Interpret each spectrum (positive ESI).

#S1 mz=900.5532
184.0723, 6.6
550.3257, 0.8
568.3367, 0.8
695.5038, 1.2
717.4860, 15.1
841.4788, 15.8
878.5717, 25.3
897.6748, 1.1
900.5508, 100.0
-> Tentative composition C52H80NNaO8P+. Elutes at 5.5 min.
Peaks: 841.4788: C49H71NaO8P+; 900.5508: C52H80NNaO8P+ precursor

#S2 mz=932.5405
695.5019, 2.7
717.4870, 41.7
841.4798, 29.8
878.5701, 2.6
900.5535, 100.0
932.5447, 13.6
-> Tentative composition C52H80NNaO10P+. This ion alone may not settle the call. Elutes at 5.5 min.

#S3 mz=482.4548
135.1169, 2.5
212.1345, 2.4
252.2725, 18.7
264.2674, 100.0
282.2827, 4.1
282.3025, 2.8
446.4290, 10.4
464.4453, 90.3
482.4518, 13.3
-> Tentatively the lipid Cer 30:1;O2 (C30H59NO3, [M+H]+). Elutes at 5.5 min.
Peaks: 264.2674: C18H34N+; 464.4453: C30H58NO2+; 482.4518: C30H60NO3+ precursor

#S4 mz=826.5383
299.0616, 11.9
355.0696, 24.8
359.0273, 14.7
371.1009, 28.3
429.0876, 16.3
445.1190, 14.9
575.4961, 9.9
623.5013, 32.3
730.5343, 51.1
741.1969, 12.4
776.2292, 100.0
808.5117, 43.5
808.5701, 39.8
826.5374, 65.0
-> Tentative composition C46H78NNaO8P+. This ion alone may not settle the call. Elutes at 5.5 min.

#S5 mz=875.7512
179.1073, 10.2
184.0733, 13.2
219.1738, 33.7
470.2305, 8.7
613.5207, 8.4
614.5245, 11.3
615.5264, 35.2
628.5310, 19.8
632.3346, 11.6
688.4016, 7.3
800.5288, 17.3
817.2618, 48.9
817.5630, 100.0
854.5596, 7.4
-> Tentative composition C58H99O5+. Some main peaks are unassigned, so the spectrum may be mixed. Elutes at 5.5 min.

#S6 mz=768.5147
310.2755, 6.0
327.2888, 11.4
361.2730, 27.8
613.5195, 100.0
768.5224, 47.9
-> Tentative composition C42H75NO9P+. A better scan would help confirm this. Elutes at 5.6 min.
Peaks: 310.2755: C19H36NO2+; 327.2888: C20H39O3+; 361.2730: C23H37O3+; 613.5195: C40H69O4+; 768.5224: C42H75NO9P+ precursor

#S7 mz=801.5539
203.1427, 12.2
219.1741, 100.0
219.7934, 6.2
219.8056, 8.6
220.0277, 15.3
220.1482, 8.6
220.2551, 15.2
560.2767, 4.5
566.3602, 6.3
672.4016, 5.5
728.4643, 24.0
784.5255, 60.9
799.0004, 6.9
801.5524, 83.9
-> [M+NH4]+ of C48H69N3O6; best candidate, uncertain: Irganox 3114, CC(C)(C)c1cc(Cn2c(=O)n(Cc3cc(C(C)(C)C)c(O)c(C(C)(C)C)c3)c(=O)n(Cc3cc(C(C)(C)C)c(O)c(C(C)(C)C)c3)c2=O)cc(C(C)(C)C)c1O. Likely class: Benzene and substituted derivatives. Elutes at 5.6 min.
Candidates for C48H69N3O6 [M+NH4]+, with the chance of each: Irganox 3114, CC(C)(C)c1cc(Cn2c(=O)n(Cc3cc(C(C)(C)C)c(O)c(C(C)(C)C)c3)c(=O)n(Cc3cc(C(C)(C)C)c(O)c(C(C)(C)C)c3)c2=O)cc(C(C)(C)C)c1O 65%; something else 35%
Peaks: 203.1427: C14H19O+; 219.1741: C15H23O+; 560.2767: C32H38N3O6+; 672.4016: C40H54N3O6+; 728.4643: C44H62N3O6+; 784.5255: C48H70N3O6+; 801.5524: C48H73N4O6+ precursor

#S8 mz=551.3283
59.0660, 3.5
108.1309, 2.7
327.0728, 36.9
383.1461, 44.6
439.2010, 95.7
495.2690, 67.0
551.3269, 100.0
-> [M+H]+ of C34H47O4P; best candidate, uncertain: bis(2,4-ditert-butylphenyl) phenyl phosphate, CC(C)(C)c1ccc(OP(=O)(Oc2ccccc2)Oc2ccc(C(C)(C)C)cc2C(C)(C)C)c(C(C)(C)C)c1. Elutes at 5.6 min.

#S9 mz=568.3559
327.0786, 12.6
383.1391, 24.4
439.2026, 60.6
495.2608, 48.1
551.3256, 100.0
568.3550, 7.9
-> C34H51NO4P+; most likely C34H47O4P as [M+NH4]+. No structure assigned. Elutes at 5.6 min.
Candidates for C34H47O4P [M+NH4]+, with the chance of each: bis(2,4-ditert-butylphenyl) phenyl phosphate, CC(C)(C)c1ccc(OP(=O)(Oc2ccccc2)Oc2ccc(C(C)(C)C)cc2C(C)(C)C)c(C(C)(C)C)c1 22%; CC(C)(C)c1ccc(OP(=O)(Oc2ccc(C(C)(C)C)cc2)Oc2ccc(C(C)(C)C)cc2C(C)(C)C)cc1 (in silico) 12%; something else 66%
Peaks: 327.0786: C18H16O4P+; 383.1391: C22H24O4P+; 439.2026: C26H32O4P+; 551.3256: C34H48O4P+; 568.3550: C34H51NO4P+ precursor

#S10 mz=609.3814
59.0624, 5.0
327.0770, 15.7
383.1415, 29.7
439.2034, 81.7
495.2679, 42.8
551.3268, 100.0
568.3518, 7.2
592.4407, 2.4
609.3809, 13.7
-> Tentative composition C36H54N2O4P+. This ion alone may not settle the call. Elutes at 5.6 min.
Peaks: 383.1415: C22H24O4P+; 439.2034: C26H32O4P+; 495.2679: C30H40O4P+; 551.3268: C34H48O4P+; 568.3518: C34H51NO4P+; 609.3809: C36H54N2O4P+ precursor

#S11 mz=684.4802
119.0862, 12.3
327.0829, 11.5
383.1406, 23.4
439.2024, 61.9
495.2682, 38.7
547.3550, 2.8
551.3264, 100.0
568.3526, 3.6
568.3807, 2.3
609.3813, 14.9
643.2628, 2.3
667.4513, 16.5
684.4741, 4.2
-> Mass differences fit NH3 to 667.4513. By mass alone: 119.0862 C9H11+. Elutes at 5.6 min.

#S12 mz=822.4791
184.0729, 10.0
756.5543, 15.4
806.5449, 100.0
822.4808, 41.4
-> Tentative composition C48H69KN3O6+. This ion alone may not settle the call. Some main peaks are unassigned, so the spectrum may be mixed. Elutes at 5.7 min.

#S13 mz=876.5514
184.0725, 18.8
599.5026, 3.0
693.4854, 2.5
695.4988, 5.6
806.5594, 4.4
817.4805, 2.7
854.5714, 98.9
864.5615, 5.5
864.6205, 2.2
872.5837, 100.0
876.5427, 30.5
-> Tentative composition C50H80NNaO8P+. This ion alone may not settle the call. Some main peaks are unassigned, so the spectrum may be mixed. Elutes at 5.7 min.

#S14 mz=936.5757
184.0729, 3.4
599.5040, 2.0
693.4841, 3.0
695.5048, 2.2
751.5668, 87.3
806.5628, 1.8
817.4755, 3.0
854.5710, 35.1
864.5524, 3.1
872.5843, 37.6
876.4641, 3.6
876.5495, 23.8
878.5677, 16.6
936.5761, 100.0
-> Tentatively the lipid PS 48:12 (C54H82NO10P, [M+H]+). Elutes at 5.7 min.
Peaks: 854.5710: C50H81NO8P+; 876.5495: C52H79NO8P+; 878.5677: C52H81NO8P+; 936.5761: C54H83NO10P+ precursor

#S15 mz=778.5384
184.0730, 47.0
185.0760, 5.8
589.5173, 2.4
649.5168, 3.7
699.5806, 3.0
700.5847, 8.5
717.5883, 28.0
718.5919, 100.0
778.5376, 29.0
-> Tentative composition C44H77NO8P+. Some main peaks are unassigned, so the spectrum may be mixed. Elutes at 5.7 min.

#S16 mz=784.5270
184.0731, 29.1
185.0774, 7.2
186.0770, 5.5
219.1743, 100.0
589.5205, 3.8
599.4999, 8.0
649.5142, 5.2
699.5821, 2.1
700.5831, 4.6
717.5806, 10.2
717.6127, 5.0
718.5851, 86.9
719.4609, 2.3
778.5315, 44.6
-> [M+H]+ of C48H69N3O6; best candidate, uncertain: Irganox 3114, CC(C)(C)c1cc(Cn2c(=O)n(Cc3cc(C(C)(C)C)c(O)c(C(C)(C)C)c3)c(=O)n(Cc3cc(C(C)(C)C)c(O)c(C(C)(C)C)c3)c2=O)cc(C(C)(C)C)c1O. Elutes at 5.7 min.

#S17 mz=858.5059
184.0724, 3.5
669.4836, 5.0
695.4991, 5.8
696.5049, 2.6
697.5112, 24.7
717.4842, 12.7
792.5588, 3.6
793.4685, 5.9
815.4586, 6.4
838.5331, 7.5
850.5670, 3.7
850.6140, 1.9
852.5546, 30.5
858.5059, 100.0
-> Tentative composition C49H74NNaO8P+. Elutes at 5.7 min.
Peaks: 717.4842: C47H66NaO4+; 815.4586: C47H69NaO8P+; 858.5059: C49H74NNaO8P+ precursor

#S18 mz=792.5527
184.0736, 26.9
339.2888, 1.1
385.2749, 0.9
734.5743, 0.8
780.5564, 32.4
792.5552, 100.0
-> Tentative composition C45H79NO8P+. Elutes at 5.7 min.
Peaks: 184.0736: C5H15NO4P+; 792.5552: C45H79NO8P+ precursor

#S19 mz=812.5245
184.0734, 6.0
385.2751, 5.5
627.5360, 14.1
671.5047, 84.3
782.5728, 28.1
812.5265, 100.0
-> Tentative composition C47H75NO8P+. Elutes at 5.8 min.
Peaks: 184.0734: C5H15NO4P+; 385.2751: C25H37O3+; 627.5360: C41H71O4+; 671.5047: C45H67O4+; 812.5265: C47H75NO8P+ precursor

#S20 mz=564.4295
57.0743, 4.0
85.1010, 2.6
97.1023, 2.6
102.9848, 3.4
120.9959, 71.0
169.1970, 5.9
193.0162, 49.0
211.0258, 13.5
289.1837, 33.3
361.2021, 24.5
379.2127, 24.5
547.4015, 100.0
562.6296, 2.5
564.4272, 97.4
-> Tentatively Propanoic acid, 3,3'-sulfonylbis-, didodecyl ester, CCCCCCCCCCCCOC(=O)CCS(=O)(=O)CCC(=O)OCCCCCCCCCCCC or a related isomer (C30H58O6S, [M+NH4]+). Elutes at 5.8 min.
Candidates for C30H58O6S [M+NH4]+, with the chance of each: Propanoic acid, 3,3'-sulfonylbis-, didodecyl ester, CCCCCCCCCCCCOC(=O)CCS(=O)(=O)CCC(=O)OCCCCCCCCCCCC 61%; something else 39%
Peaks: 120.9959: C3H5O3S+; 193.0162: C6H9O5S+; 289.1837: C15H29O3S+; 379.2127: C18H35O6S+; 547.4015: C30H59O6S+; 564.4272: C30H62NO6S+ precursor

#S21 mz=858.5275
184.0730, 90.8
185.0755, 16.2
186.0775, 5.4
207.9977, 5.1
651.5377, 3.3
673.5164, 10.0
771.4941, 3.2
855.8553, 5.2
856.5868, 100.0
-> Ion formula C46H78NNaO10P+; adduct and structure open. This ion alone may not settle the call. Elutes at 5.9 min.

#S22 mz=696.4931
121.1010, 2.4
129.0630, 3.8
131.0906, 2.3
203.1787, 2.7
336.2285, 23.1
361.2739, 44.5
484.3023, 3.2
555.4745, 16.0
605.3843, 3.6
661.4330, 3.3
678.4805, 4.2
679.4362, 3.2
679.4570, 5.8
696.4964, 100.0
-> Tentatively the lipid PE O-34:5 (C39H70NO7P, [M+H]+). Elutes at 6.0 min.
Peaks: 121.1010: C9H13+; 203.1787: C15H23+; 336.2285: C16H35NO4P+; 361.2739: C23H37O3+; 555.4745: C37H63O3+; 696.4964: C39H71NO7P+ precursor

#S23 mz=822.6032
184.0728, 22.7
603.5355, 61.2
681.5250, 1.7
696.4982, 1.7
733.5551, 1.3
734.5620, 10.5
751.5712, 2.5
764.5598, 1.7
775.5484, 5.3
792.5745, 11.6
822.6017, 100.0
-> Tentative composition C47H85NO8P+. Elutes at 6.0 min.
Peaks: 184.0728: C5H15NO4P+; 603.5355: C39H71O4+; 822.6017: C47H85NO8P+ precursor

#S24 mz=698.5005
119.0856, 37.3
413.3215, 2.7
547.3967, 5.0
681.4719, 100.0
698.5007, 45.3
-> Tentative composition C42H68NO7+. Elutes at 6.1 min.
Candidates for C42H64O7 [M+NH4]+, with the chance of each: CCCCCCCCCCCCCCCCCC(=O)OCC(O)C1OC(c2ccc(C)c(C)c2)OC2COC(c3ccc(C)c(C)c3)OC21 14%; something else 86%
Peaks: 119.0856: C9H11+; 547.3967: C33H55O6+; 681.4719: C42H65O7+; 698.5007: C42H68NO7+ precursor

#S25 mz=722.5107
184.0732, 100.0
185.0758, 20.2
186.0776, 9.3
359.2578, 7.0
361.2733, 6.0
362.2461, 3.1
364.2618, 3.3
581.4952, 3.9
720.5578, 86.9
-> Tentative composition C41H73NO7P+. Elutes at 6.2 min.

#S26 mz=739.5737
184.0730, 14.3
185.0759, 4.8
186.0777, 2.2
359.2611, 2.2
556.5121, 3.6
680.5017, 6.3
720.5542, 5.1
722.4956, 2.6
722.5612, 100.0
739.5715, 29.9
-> Tentative composition C40H81N2NaO6P+. Some main peaks are unassigned, so the spectrum may be mixed. Elutes at 6.2 min.

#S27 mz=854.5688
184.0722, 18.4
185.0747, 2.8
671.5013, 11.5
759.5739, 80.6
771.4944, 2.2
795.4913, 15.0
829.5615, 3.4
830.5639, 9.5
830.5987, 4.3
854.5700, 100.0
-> Tentative composition C48H82NNaO8P+. Elutes at 6.2 min.

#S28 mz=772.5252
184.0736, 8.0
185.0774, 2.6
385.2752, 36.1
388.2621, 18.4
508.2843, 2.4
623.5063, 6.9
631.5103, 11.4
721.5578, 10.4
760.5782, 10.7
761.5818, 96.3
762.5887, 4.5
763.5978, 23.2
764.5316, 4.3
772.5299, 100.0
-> Ion formula C45H75NO7P+; adduct and structure open. Elutes at 6.2 min.

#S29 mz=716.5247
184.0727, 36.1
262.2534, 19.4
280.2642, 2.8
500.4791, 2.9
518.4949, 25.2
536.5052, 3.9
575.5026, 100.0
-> Tentative composition C39H75NO8P+. Elutes at 6.3 min.
Peaks: 184.0727: C5H15NO4P+; 262.2534: C18H32N+; 518.4949: C34H64NO2+; 575.5026: C37H67O4+

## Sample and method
Species: Mus musculus
Material: retinal tissue
Method: QTOF positive mode
Time: 1 year old
Sex: female
Dataset: Metabolomics Workbench ST000681 - GNPS - Retinal tissue knockout to study efflux of cholesterol (AGCA1/G1 double KO - TY and LysM cre)
